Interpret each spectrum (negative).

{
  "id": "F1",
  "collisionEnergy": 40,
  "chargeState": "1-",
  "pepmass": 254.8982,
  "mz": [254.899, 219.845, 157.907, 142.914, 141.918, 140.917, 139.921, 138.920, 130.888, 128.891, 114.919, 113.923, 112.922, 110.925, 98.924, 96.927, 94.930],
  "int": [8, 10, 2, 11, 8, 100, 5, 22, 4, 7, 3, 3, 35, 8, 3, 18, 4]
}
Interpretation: Reads as inorganic or metal-containing ion. Confidence 0.80. RT 5.9 min.

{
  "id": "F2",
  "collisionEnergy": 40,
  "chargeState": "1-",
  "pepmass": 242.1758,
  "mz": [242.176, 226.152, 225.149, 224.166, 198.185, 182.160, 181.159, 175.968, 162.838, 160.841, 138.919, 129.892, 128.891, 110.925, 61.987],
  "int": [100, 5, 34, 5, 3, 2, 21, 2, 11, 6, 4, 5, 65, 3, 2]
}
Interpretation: Likely formula C13H25NO3 ([M-H]-, ion C13H24NO3-). RT 5.9 min.

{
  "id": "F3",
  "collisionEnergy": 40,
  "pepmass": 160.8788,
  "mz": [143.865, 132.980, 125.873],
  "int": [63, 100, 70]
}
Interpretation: Reads as inorganic or metal-containing ion. Confidence 0.80. The spectrum may be mixed. RT 5.9 min.

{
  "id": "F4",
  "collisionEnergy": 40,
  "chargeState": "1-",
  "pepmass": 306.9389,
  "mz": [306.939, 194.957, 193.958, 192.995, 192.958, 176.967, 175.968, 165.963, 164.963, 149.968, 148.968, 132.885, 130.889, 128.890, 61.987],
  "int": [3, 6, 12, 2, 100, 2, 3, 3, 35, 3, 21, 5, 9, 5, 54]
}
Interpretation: Reads as inorganic or metal-containing ion. Confidence 0.80. RT 5.9 min.

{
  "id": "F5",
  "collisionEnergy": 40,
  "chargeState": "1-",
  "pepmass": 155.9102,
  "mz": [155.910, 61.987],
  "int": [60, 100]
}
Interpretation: Reads as inorganic or metal-containing ion. Confidence 0.80. RT 5.9 min.

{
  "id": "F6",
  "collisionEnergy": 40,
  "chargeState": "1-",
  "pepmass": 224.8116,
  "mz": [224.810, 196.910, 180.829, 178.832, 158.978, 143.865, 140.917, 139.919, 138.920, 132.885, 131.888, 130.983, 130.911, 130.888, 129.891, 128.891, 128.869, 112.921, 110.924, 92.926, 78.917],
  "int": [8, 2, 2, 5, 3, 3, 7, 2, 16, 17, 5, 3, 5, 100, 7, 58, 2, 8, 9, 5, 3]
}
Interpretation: Reads as inorganic or metal-containing ion. Confidence 0.80. RT 5.9 min.

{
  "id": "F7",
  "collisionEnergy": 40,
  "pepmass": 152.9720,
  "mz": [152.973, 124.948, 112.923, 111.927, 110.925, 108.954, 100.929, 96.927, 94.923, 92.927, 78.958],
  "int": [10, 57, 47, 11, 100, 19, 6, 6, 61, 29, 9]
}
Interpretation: Reads as inorganic or metal-containing ion. Confidence 0.80. The spectrum may be mixed. RT 5.9 min.

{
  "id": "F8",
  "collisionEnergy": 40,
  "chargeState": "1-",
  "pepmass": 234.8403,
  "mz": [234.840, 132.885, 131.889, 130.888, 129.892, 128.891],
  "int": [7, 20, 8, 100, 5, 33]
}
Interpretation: Reads as inorganic or metal-containing ion. Confidence 0.80. RT 5.9 min.

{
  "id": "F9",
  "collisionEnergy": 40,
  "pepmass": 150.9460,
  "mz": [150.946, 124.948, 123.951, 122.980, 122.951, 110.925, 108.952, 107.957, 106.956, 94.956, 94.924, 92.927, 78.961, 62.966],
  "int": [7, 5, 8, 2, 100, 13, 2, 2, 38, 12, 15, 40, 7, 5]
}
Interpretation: Reads as inorganic or metal-containing ion. Confidence 0.80. RT 5.9 min.

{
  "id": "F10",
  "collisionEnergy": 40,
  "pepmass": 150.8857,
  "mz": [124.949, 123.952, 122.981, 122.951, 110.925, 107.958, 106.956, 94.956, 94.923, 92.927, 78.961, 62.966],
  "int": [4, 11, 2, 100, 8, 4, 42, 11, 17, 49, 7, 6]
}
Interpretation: Reads as inorganic or metal-containing ion. Confidence 0.80. The spectrum may be mixed. RT 5.9 min.

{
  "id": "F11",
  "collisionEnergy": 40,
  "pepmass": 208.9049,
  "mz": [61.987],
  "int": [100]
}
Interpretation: Reads as inorganic or metal-containing ion. Confidence 0.80. RT 5.9 min.

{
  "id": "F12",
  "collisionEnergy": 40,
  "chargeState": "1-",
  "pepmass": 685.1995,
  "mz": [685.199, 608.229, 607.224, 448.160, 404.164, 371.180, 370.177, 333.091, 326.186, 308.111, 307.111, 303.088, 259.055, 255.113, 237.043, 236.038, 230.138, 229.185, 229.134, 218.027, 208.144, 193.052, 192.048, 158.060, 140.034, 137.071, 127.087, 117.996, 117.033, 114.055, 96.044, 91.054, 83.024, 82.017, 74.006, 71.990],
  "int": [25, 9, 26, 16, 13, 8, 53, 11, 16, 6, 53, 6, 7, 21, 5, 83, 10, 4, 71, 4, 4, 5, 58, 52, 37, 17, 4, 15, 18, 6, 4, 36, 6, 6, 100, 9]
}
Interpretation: [M-H]- of C32H38N4O9S2; a weak lead is CC1(C)SC(C(NC(=O)Cc2ccccc2)C(=O)N2C(C(NC(=O)Cc3ccccc3)C(=O)O)SC(C)(C)C2C(=O)O)NC1C(=O)O or something close to it. Confidence 0.51. RT 5.9 min.
Annotated peaks: 71.990: C2H2NS-; 74.006: C2H4NS-; 83.024: C3H3N2O-; 91.054: C7H7-; 114.055: C5H8NO2-; 117.033: C8H5O-; 117.996: C3H4NO2S-; 127.087: C6H11N2O-; 137.071: C7H9N2O-; 140.034: C6H6NO3-; 158.060: C10H8NO-; 192.048: C10H10NOS-; 208.144: C11H18N3O-; 218.027: C11H8NO2S-; 259.055: C9H11N2O7-; 303.088: C13H19O6S-; 308.111: C15H18NO6-; 333.091: C12H17N2O9-; 685.199: precursor
Chance of each structure for C32H38N4O9S2 [M-H]-: CC1(C)SC(C(NC(=O)Cc2ccccc2)C(=O)N2C(C(NC(=O)Cc3ccccc3)C(=O)O)SC(C)(C)C2C(=O)O)NC1C(=O)O (30%); CC1(C)SC(C(NC(=O)Cc2ccccc2)C(=O)O)NC1C(=O)N1C(C(NC(=O)Cc2ccccc2)C(=O)O)SC(C)(C)C1C(=O)O (28%); something else (42%)

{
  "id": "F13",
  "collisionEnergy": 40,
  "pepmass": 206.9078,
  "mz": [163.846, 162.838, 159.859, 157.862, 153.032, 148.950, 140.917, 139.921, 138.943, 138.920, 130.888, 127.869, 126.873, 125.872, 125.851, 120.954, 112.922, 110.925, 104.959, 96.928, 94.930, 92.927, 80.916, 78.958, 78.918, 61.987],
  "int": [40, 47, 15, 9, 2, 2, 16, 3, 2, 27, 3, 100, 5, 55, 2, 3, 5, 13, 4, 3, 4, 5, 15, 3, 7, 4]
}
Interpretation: Reads as inorganic or metal-containing ion. Confidence 0.80. RT 5.9 min.

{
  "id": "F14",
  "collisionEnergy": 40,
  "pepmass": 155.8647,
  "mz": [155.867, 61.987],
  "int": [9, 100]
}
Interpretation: Reads as inorganic or metal-containing ion. Confidence 0.80. The spectrum may be mixed. RT 5.9 min.

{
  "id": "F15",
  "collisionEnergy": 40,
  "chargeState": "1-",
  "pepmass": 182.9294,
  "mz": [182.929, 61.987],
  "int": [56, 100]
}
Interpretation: Reads as inorganic or metal-containing ion. A better scan would help confirm this. Confidence 0.78. RT 5.9 min.

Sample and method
Species: Homo sapiens
Acquired on: Thermo Q Exactive HF-X Orbitrap
Study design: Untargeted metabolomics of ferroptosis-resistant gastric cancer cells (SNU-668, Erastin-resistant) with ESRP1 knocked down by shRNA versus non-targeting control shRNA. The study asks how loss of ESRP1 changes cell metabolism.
Sample: method: negative ion mode; strain: SNU-668 Erastin-resistant; material: gastric cancer cells; genotype: non-targeting control shRNA; sample source: NC2
Title: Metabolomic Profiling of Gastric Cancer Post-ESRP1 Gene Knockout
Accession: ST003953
